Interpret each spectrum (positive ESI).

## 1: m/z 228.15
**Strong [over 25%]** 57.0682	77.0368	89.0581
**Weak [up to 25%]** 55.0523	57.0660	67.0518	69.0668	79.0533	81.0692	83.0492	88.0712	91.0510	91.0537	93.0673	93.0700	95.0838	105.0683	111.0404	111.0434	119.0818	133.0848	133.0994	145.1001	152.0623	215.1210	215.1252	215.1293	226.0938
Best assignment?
Small ions: 93.0700 C7H9+. Formula: undetermined. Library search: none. Eluted at 21.8 min.

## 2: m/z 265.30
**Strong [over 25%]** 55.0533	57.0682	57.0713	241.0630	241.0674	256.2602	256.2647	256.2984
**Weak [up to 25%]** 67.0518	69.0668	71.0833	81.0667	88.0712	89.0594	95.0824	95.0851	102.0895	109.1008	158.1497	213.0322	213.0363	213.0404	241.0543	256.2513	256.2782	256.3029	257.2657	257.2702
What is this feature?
Formula: undetermined. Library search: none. Eluted at 21.8 min.

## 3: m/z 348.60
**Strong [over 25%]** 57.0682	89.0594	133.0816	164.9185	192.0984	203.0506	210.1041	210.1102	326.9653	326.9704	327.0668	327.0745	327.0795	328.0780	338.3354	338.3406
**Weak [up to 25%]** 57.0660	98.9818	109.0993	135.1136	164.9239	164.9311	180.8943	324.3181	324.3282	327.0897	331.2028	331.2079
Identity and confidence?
Small ions: 89.0594 C4H9O2+. Often a marker: 89.0594 (polyethylene glycol unit); isomers are possible. Formula: undetermined. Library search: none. Eluted at 21.8 min.

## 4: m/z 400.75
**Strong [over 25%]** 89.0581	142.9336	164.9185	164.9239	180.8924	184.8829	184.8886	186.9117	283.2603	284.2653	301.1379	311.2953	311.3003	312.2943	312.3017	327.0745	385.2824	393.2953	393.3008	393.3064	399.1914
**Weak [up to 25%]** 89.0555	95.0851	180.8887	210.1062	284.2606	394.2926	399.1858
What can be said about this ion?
Small ions: 95.0851 C7H11+. Formula: undetermined. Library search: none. Eluted at 21.8 min.

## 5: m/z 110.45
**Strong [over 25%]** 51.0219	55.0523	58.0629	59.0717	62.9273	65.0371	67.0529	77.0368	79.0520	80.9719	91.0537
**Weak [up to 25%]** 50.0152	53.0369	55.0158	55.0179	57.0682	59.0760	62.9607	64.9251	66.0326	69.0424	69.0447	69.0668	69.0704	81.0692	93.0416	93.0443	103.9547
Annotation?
Formula: undetermined. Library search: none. Eluted at 21.8 min.

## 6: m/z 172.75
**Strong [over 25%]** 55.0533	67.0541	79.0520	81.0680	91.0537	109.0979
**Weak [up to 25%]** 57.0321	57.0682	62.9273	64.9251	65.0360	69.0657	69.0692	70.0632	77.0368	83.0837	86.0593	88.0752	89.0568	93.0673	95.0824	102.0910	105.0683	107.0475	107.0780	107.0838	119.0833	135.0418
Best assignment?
Formula: undetermined. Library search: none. Eluted at 21.8 min.

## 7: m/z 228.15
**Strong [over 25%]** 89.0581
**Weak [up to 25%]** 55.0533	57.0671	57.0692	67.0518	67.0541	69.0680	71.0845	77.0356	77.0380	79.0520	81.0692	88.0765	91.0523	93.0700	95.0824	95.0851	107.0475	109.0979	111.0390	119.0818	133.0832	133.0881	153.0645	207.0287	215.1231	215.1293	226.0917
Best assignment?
Small ions: 95.0851 C7H11+, 93.0700 C7H9+, 67.0541 C5H7+. Formula: undetermined. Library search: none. Eluted at 21.8 min.

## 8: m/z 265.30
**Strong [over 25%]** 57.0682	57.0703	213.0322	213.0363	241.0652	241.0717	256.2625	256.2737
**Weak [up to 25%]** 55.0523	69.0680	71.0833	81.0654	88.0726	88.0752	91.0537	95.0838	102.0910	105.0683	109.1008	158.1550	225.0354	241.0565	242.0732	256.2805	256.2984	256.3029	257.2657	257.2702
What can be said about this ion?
Small ions: 57.0703 C4H9+. Formula: undetermined. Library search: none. Eluted at 21.8 min.

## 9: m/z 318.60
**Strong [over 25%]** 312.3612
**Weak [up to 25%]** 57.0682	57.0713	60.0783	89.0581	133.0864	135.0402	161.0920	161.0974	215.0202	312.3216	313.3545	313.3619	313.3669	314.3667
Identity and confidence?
Formula: undetermined. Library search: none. Eluted at 21.8 min.

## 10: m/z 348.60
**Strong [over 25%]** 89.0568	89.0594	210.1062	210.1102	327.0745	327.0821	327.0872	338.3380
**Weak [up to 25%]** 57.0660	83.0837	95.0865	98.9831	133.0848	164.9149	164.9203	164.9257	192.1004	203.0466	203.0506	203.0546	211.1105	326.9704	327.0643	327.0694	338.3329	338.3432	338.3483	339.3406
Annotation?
Small ions: 89.0594 C4H9O2+. Often a marker: 89.0594 (polyethylene glycol unit); isomers are possible. Formula: undetermined. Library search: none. Eluted at 21.8 min.

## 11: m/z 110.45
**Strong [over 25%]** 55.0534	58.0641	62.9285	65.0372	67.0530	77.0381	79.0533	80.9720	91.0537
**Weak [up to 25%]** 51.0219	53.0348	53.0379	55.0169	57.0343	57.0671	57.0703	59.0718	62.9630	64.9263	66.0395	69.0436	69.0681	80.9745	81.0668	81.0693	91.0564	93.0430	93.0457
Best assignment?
Formula: undetermined. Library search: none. Eluted at 21.9 min.

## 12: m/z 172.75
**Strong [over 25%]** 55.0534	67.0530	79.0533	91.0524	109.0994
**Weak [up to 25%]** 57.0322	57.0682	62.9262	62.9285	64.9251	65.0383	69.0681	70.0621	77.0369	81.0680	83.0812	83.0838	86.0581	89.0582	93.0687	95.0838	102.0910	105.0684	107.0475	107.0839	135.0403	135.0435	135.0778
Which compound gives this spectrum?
Formula: undetermined. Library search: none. Eluted at 21.9 min.

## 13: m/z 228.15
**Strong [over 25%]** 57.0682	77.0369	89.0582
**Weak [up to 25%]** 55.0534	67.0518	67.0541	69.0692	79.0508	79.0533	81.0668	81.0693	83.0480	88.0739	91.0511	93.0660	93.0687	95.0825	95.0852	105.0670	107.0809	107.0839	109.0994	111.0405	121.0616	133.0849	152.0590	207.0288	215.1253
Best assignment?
Small ions: 95.0852 C7H11+, 67.0541 C5H7+. Formula: undetermined. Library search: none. Eluted at 21.9 min.

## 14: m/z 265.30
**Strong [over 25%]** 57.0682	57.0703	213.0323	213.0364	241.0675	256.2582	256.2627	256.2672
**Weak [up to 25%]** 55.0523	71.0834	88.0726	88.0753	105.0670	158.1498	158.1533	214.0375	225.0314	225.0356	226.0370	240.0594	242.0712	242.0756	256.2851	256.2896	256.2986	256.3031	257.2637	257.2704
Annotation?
Small ions: 57.0703 C4H9+. Formula: undetermined. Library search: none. Eluted at 21.9 min.

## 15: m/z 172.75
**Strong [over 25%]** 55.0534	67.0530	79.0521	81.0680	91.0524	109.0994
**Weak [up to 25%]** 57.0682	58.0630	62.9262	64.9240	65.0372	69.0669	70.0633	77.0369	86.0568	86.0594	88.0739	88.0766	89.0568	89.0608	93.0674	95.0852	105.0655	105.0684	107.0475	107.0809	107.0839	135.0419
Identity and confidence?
Formula: undetermined. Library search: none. Eluted at 21.9 min.

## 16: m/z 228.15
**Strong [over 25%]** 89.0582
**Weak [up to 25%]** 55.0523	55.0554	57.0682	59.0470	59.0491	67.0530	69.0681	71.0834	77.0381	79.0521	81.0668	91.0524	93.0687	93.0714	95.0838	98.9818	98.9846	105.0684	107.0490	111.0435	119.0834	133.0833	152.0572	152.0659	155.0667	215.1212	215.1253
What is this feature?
Formula: undetermined. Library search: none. Eluted at 21.9 min.

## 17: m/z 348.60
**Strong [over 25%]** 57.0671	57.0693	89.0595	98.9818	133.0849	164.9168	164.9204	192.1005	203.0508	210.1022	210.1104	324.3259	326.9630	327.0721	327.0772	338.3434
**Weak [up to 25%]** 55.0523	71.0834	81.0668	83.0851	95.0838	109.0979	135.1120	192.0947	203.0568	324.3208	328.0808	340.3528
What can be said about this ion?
Small ions: 89.0595 C4H9O2+. Often a marker: 89.0595 (polyethylene glycol unit); isomers are possible. Formula: undetermined. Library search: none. Eluted at 21.9 min.

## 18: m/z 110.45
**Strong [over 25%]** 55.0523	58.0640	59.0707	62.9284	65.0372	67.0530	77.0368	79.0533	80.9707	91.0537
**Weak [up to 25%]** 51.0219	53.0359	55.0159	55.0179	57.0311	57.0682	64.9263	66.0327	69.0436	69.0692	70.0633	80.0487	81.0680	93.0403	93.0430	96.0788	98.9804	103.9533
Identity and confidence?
Formula: undetermined. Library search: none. Eluted at 21.9 min.

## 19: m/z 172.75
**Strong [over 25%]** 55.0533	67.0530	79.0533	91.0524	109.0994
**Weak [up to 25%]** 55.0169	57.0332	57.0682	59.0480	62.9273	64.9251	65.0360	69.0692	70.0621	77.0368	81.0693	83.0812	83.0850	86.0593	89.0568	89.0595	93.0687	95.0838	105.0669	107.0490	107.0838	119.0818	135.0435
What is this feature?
Formula: undetermined. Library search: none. Eluted at 21.9 min.

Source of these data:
Species named by the depositors: Water
Sample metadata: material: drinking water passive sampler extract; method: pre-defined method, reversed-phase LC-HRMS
